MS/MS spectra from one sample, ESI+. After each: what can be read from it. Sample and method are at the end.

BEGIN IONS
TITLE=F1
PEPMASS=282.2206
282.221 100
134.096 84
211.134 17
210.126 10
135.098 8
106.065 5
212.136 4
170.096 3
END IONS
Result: [M+H]+ of C20H27N; best candidate, uncertain: N-phenyl-4-(2,4,4-trimethylpentan-2-yl)aniline, CC(C)(C)CC(C)(C)c1ccc(Nc2ccccc2)cc1. Eluted at 179 s.
Structure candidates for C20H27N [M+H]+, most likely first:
- 0.56 N-phenyl-4-(2,4,4-trimethylpentan-2-yl)aniline, CC(C)(C)CC(C)(C)c1ccc(Nc2ccccc2)cc1
- 0.10 DBDPA, CC(C)(C)c1ccc(Nc2ccc(C(C)(C)C)cc2)cc1
- 0.06 4-(2-methylheptan-2-yl)-N-phenylaniline, CCCCCC(C)(C)c1ccc(Nc2ccccc2)cc1
- 0.28 none of these

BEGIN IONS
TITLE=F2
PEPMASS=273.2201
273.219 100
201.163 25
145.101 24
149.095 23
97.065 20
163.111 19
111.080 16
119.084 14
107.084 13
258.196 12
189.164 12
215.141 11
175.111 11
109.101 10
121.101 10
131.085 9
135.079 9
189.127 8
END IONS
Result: Ion formula probably C19H29O+. Eluted at 181 s.

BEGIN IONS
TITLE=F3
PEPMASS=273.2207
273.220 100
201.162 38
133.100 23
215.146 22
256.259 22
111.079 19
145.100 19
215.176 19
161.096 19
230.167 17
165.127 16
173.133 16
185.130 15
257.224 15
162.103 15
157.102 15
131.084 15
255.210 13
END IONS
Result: Ion C19H29O+, likely [M+H]+ of C19H28O; structure open. Eluted at 182 s.

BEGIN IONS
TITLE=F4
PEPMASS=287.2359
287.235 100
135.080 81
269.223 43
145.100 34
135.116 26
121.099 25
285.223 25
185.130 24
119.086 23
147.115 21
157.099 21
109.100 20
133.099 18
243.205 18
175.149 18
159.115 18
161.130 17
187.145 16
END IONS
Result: Ion formula probably C20H31O+. Eluted at 188 s.

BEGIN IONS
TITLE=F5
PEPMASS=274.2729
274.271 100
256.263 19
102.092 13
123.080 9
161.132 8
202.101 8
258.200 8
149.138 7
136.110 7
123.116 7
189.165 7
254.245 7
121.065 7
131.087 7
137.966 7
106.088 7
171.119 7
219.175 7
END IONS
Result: Ion formula probably C16H36NO2+. Eluted at 191 s.

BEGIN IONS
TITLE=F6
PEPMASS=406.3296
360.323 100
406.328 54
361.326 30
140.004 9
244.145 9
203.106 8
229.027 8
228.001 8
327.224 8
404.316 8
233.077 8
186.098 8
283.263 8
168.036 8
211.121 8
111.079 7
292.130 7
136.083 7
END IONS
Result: Ion formula probably C25H44NO3+. Eluted at 191 s.

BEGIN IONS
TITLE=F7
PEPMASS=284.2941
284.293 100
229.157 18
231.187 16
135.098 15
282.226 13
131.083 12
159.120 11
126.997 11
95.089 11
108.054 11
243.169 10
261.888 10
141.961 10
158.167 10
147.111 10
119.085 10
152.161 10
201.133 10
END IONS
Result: Ion formula probably C18H38NO+. Eluted at 200 s.

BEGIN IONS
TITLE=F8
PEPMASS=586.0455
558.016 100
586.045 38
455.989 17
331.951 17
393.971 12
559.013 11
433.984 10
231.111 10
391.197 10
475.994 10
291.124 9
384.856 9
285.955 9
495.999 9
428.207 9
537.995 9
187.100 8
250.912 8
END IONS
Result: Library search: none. Candidate ion formulas, none certain: C15H23N3NaO16P2+ (score 0.83, explains 78%). The first would be C15H23N3O16P2 as [M+Na]+. Neutral losses: C2H4 to 558.016. Eluted at 249 s.

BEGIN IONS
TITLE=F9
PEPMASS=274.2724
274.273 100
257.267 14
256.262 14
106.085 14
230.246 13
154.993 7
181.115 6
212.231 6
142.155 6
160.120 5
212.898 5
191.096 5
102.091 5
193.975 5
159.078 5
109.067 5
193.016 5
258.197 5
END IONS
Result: Ion formula probably C16H36NO2+. Eluted at 357 s.

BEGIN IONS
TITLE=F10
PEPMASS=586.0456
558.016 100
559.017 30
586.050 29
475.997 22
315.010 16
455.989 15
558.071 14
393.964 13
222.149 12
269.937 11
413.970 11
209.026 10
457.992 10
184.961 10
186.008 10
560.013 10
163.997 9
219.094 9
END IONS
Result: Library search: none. Candidate ion formulas, none certain: C15H23N3NaO16P2+ (score 0.09, explains 83%). Neutral losses: C2H4 to 558.016. Eluted at 378 s.

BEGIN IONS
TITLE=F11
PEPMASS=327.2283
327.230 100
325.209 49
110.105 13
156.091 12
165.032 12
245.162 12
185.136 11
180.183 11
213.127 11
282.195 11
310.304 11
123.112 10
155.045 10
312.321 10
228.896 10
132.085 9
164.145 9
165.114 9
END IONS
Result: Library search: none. Candidate ion formulas, none certain: C17H31N2O4+ (score 0.19, explains 52%). Low-mass fragments fit 164.145 C11H18N+. Eluted at 387 s.

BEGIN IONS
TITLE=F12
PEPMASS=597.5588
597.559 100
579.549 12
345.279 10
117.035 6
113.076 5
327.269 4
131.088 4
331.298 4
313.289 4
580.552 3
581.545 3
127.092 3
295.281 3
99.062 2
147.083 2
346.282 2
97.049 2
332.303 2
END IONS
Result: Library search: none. Candidate ion formulas, none certain: C36H73N2O4+ (score 0.63, explains 61%). The first would be C36H72N2O4 as [M+H]+. Neutral losses: H2O to 579.549. Eluted at 405 s.

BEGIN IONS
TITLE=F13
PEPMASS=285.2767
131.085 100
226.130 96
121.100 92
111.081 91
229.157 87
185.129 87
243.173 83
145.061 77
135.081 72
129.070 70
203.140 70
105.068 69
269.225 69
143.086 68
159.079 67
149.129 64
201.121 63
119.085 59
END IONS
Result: Ion formula probably C18H37O2+. This scan alone may not settle the call. Much of the strong signal is not assigned to this ion. Eluted at 407 s.

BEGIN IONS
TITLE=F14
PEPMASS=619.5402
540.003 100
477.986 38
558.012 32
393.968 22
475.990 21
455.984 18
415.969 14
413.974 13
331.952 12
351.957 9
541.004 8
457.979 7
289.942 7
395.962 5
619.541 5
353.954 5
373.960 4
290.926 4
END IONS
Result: Likely inorganic or metal-containing ion. Eluted at 407 s.

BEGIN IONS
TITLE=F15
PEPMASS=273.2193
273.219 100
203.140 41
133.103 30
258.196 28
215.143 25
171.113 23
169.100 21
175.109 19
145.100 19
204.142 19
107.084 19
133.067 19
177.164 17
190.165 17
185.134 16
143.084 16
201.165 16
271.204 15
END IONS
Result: Ion formula probably C19H29O+. This scan alone may not settle the call. Eluted at 410 s.

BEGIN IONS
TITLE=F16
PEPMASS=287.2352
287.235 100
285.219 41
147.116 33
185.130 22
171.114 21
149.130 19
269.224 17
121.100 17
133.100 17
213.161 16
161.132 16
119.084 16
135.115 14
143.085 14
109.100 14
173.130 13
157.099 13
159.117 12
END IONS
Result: The ion is C20H31O+. Eluted at 415 s.

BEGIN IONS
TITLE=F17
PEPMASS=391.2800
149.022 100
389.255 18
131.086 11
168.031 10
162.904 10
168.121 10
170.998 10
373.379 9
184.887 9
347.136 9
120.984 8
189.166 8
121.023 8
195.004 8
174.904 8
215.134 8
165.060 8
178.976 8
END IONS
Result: Ion C24H39O4+, likely [M+H]+ of C24H38O4; structure open. This scan alone may not settle the call. Eluted at 429 s.

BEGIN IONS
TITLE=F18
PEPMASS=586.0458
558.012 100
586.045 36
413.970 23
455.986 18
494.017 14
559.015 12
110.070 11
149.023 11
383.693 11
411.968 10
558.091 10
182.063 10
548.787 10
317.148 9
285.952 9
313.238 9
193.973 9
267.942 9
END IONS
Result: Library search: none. Candidate ion formulas, none certain: C15H23N3NaO16P2+ (score 0.15, explains 79%). Neutral losses: C2H4 to 558.012. Eluted at 558 s.

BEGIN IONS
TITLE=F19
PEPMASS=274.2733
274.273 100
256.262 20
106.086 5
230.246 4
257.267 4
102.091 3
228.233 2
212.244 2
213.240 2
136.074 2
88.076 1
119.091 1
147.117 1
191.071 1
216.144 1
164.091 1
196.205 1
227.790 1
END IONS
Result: Ion C16H36NO2+, likely [M+H]+ of C16H35NO2; structure open. Eluted at 599 s.
Structure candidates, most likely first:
- 0.13 Palmitic acid, CCCCCCCCCCCCCCCC(=O)O as [M+NH4]+
- 0.05 Lauryldiethanolamine, CCCCCCCCCCCCN(CCO)CCO as [M+H]+
- 0.82 none of these

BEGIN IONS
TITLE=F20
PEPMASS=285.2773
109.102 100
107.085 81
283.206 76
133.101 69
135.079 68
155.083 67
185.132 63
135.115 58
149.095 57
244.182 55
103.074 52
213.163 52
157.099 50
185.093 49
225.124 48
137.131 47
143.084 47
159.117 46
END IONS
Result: Ion formula probably C18H37O2+. This scan alone may not settle the call. Much of the strong signal is not assigned to this ion. Eluted at 646 s.

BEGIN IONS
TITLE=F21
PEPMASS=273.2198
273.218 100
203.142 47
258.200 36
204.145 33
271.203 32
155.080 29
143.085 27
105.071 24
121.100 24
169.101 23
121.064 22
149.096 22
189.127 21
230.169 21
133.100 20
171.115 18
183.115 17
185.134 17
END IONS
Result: Ion formula probably C19H29O+. Eluted at 651 s.

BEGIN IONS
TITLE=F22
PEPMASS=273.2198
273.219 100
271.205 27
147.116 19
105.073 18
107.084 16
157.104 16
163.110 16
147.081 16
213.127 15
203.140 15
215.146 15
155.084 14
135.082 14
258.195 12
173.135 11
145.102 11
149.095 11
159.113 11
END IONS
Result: The ion is C19H29O+. This scan alone may not settle the call. Eluted at 653 s.

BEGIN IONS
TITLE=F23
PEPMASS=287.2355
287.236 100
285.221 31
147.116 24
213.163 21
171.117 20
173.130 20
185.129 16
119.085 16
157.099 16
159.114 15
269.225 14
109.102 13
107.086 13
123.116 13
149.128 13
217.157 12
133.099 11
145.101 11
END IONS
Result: The ion is C20H31O+. Eluted at 655 s.

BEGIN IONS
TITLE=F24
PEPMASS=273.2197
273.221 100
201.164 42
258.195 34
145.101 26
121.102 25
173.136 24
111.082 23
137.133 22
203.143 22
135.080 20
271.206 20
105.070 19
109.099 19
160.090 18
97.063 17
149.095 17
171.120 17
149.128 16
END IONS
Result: The ion is C19H29O+. This scan alone may not settle the call. Eluted at 656 s.

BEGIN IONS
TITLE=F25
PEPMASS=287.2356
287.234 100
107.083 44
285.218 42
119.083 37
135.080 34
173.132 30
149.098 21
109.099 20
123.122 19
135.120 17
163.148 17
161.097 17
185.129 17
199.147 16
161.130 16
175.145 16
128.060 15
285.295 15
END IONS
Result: The ion is C20H31O+. Eluted at 665 s.

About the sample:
Acquired on: maXis
Study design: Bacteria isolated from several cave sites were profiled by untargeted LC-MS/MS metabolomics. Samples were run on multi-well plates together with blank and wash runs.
Sample metadata: run type: blank
Title: Cave Bacteria Metabolic Profiling
Keywords: Cave Bacteria
